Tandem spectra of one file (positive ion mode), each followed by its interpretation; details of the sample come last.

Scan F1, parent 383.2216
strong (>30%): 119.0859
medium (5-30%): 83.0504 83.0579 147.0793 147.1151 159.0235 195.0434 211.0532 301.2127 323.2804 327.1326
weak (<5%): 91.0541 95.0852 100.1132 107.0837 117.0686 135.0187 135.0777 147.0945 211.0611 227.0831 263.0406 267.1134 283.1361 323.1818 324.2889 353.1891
Small ions: 119.0859 C9H11+, 83.0504 C5H7O+. No confident formula. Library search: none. Retention 2.3 min.

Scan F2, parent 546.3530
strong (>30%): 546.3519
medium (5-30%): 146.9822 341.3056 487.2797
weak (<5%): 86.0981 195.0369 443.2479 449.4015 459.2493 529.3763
Likely the lipid LPC 18:0 (C26H54NO7P, [M+Na]+). (p = 0.73). Retention 2.4 min.
Assigned peaks: 146.9822: C2H5NaO4P+ | 341.3056: C21H41O3+ | 487.2797: C23H45NaO7P+ | 546.3519: C26H54NNaO7P+ (precursor)

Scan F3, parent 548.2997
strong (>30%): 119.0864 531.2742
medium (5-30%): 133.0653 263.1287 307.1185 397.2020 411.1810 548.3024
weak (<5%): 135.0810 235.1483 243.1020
C33H42NO6+; most likely C33H38O6 as [M+NH4]+. No structure assigned. (p = 0.90). Retention 2.2 min.
Assigned peaks: 119.0864: C9H11+ | 133.0653: C9H9O+ | 263.1287: C15H19O4+ | 307.1185: C16H19O6+ | 397.2020: C24H29O5+ | 411.1810: C24H27O6+ | 531.2742: C33H39O6+ | 548.3024: C33H42NO6+ (precursor)

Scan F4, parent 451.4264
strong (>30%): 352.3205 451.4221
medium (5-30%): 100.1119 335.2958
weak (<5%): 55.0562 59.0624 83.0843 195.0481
Formula candidates: C28H55N2O2+, score 0.56. If right, neutral C28H54N2O2, [M+H]+. Under C28H55N2O2+: main product ions: 352.3205 C22H42NO2+, 335.2958 C22H39O2+, 100.1119 C6H14N+. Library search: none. Retention 2.2 min.

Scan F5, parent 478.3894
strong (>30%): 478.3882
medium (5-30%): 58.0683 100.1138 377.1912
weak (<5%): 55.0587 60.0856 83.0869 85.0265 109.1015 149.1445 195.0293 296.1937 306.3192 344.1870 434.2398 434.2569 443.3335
Small ions: 109.1015 C8H13+, 83.0869 C6H11+. No confident formula. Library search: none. Retention 2.3 min.

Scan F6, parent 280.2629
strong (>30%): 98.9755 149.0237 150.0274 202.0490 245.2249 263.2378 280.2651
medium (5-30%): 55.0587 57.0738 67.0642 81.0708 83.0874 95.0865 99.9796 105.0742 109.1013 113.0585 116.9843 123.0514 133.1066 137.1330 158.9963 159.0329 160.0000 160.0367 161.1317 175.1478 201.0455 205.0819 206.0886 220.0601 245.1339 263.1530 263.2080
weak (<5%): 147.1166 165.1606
The ion is C18H34NO+. Retention 2.2 min.

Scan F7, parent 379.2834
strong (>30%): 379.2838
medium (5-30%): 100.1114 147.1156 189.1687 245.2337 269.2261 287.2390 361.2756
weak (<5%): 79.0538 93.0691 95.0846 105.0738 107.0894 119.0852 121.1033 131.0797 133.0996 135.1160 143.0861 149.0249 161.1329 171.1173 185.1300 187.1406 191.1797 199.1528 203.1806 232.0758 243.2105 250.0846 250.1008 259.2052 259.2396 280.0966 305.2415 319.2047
Best ion formula, uncertain: C23H39O4+. This scan alone may not settle the call. (p = 0.83). Retention 2.2 min.
Assigned peaks: 79.0538: C6H7+ | 93.0691: C7H9+ | 95.0846: C7H11+ | 119.0852: C9H11+ | 143.0861: C11H11+ | 161.1329: C12H17+ | 171.1173: C13H15+ | 191.1797: C14H23+ | 203.1806: C15H23+ | 243.2105: C18H27+ | 259.2052: C18H27O+ | 269.2261: C20H29+ | 287.2390: C20H31O+ | 361.2756: C23H37O3+ | 379.2838: C23H39O4+ (precursor)

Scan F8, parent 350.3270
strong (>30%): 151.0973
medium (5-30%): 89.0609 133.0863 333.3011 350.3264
[M+NH4]+ of C19H40O4; a weak lead is 2-[2-(2-tridecoxyethoxy)ethoxy]ethanol, CCCCCCCCCCCCCOCCOCCOCCO or something close to it. (p = 0.51). Retention 2.3 min.
Assigned peaks: 151.0973: C6H15O4+ | 333.3011: C19H41O4+ | 350.3264: C19H44NO4+ (precursor)
Candidates for C19H40O4 [M+NH4]+, with the chance of each: 2-[2-(2-tridecoxyethoxy)ethoxy]ethanol, CCCCCCCCCCCCCOCCOCCOCCO, p=51% | none of these, p=49%

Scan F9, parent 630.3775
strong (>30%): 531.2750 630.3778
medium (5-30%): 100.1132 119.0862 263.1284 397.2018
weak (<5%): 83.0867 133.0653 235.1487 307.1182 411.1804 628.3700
Small ions: 119.0862 C9H11+, 100.1132 C6H14N+. Formula candidates: C39H52NO6+, score 0.21. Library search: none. Retention 2.2 min.

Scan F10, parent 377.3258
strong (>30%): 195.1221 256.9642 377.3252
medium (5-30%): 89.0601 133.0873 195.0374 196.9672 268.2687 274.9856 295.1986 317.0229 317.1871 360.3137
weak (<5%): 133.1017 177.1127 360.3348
Best ion formula, uncertain: C21H45O5+. Retention 2.3 min.

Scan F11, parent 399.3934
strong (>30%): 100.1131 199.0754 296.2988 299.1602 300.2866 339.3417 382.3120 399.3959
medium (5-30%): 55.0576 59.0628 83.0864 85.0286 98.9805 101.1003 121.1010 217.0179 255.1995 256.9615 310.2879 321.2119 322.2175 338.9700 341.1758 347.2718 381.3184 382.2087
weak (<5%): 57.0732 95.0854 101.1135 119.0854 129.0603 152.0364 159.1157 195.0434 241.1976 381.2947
Small ions: 121.1010 C9H13+, 100.1131 C6H14N+, 85.0286 C4H5O2+, 83.0864 C6H11+. No confident formula. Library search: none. Retention 2.4 min.

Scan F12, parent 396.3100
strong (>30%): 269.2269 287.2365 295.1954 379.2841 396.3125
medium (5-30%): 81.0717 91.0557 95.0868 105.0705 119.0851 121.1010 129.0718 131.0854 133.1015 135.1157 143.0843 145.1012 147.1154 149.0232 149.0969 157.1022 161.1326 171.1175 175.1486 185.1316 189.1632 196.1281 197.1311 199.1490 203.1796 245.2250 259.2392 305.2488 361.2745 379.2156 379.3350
A weak lead: MG 20:4, C23H38O4, [M+NH4]+. (p = 0.65). Retention 2.3 min.
Assigned peaks: 95.0868: C7H11+ | 105.0705: C8H9+ | 119.0851: C9H11+ | 121.1010: C9H13+ | 131.0854: C10H11+ | 133.1015: C10H13+ | 145.1012: C11H13+ | 149.0232: C8H5O3+ | 149.0969: C10H13O+ | 157.1022: C12H13+ | 161.1326: C12H17+ | 171.1175: C13H15+ | 175.1486: C13H19+ | 185.1316: C14H17+ | 189.1632: C14H21+ | 199.1490: C15H19+ | 203.1796: C15H23+ | 269.2269: C20H29+ | 287.2365: C20H31O+ | 305.2488: C20H33O2+ | 361.2745: C23H37O3+ | 379.2841: C23H39O4+ | 396.3125: C23H42NO4+ (precursor)

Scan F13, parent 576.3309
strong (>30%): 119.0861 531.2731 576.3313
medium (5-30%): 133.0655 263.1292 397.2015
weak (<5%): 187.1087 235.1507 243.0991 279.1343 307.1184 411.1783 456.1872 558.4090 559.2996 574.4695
Neutral losses: C2H7N to 531.2731. Small ions: 119.0861 C9H11+. No confident formula. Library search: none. Retention 2.2 min.

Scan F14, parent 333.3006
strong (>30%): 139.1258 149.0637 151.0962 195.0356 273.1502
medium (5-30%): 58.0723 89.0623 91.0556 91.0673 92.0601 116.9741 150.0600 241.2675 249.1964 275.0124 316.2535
Best ion formula, uncertain: C19H41O4+. This scan alone may not settle the call. Retention 2.3 min.

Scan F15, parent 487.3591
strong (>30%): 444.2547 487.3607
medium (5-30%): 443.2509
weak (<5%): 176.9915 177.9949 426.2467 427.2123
The ion is C25H52NaO7+. Another ion of the same compound would help confirm this. Retention 2.2 min.

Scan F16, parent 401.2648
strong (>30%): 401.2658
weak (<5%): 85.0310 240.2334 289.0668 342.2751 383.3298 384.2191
The ion is C23H38NaO4+. Another ion of the same compound would help confirm this. Retention 2.3 min.

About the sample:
Organism or sample type: Mus musculus
Study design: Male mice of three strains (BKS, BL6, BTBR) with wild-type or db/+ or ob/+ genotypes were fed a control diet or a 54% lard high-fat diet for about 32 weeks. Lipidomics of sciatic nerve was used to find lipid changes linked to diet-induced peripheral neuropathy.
Time: 36 weeks of age
Strain: BKS (C57BLKS/J)
Treatment: high-fat diet (54% kcal lard)
Genotype: db/+ heterozygote
Material: sciatic nerve
Method: QTOF positive mode
Study: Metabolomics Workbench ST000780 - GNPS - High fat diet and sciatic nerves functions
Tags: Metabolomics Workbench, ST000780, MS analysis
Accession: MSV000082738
